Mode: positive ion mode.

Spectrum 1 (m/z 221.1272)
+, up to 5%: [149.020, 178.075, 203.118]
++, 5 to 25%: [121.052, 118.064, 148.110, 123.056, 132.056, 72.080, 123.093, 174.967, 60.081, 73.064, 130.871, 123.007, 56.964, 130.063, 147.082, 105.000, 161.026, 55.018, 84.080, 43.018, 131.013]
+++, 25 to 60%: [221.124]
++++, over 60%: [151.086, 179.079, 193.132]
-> Ion formula probably C12H17N2O2+. (p = 0.53).
Peaks:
  43.018 C2H3O+
  55.018 C3H3O+
  60.081 C3H10N+
  72.080 C4H10N+
  73.064 C4H9O+
  84.080 C5H10N+
  118.064 C8H8N+
  121.052 C7H7NO+•
  123.056 C6H7N2O+ (loss of C6H10O)
  132.056 C9H8O+•
  151.086 C8H11N2O+ (loss of C4H6O)
  193.132 C11H17N2O+ (loss of CO)
  203.118 C12H15N2O+ (loss of H2O)

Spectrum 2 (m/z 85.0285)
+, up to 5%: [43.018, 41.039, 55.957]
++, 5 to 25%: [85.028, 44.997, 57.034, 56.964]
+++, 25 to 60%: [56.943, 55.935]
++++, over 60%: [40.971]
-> Mass differences fit CO to 57.034. Small ions: 57.034 C3H5O+.

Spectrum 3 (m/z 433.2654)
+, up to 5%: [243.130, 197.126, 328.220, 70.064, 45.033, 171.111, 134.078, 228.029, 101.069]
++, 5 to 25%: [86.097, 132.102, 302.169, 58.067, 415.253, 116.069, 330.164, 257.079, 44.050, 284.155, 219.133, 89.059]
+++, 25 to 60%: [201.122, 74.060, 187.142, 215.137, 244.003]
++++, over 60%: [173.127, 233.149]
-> Ion C19H37N4O7+, likely [M+H]+ of C19H36N4O7; structure open. (p = 0.84).
Peaks:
  44.050 C2H6N+
  45.033 C2H5O+
  70.064 C4H8N+
  74.060 C3H8NO+
  86.097 C5H12N+
  89.059 C4H9O2+
  132.102 C6H14NO2+
  173.127 C8H17N2O2+
  201.122 C9H17N2O3+
  219.133 C9H19N2O4+
  233.149 C10H21N2O4+
  243.130 C6H19N4O6+
  302.169 C13H24N3O5+
  328.220 C16H30N3O4+
  330.164 C14H24N3O6+
  415.253 C19H35N4O6+ (loss of H2O)

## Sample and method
Organism or sample type: Homo sapiens
Instrument: 6545 Q-TOF LC/MS
Study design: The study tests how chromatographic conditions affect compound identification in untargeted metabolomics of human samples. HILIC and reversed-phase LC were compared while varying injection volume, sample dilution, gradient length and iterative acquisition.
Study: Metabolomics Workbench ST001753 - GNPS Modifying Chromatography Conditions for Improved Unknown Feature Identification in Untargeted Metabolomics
Tags: GNPS
MassIVE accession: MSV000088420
